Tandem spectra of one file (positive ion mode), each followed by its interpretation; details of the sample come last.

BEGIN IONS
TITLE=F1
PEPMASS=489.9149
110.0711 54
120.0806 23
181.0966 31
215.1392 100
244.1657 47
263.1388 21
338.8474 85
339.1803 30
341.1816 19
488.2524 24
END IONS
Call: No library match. Formula: undetermined. Fragments with one fitting formula: 120.0806 C8H10N+. Elutes at 2.1 min.

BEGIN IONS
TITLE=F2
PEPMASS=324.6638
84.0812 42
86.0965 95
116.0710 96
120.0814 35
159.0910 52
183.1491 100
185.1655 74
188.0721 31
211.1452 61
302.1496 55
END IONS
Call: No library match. Formula: undetermined. Fragments with one fitting formula: 120.0814 C8H10N+, 116.0710 C5H10NO2+, 86.0965 C5H12N+, 84.0812 C5H10N+. Elutes at 2.1 min.

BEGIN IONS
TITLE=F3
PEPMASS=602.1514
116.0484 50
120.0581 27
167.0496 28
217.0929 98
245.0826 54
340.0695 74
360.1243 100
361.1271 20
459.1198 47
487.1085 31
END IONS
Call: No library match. Candidate ion formulas, none certain: C20H34N3O14P2+, score 0.35. Elutes at 2.8 min.

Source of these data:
Organism listed for the study: Homo sapiens
Instrument: maXis
Setting: anaerobic
Extract: SPE, 100% methanol elution
Method: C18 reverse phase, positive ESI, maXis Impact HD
Strain: Bacteroides vulgatus CL09T03C04
Medium: tryptic soy broth
Material: culture supernatant
Data set: HMP cultures full set
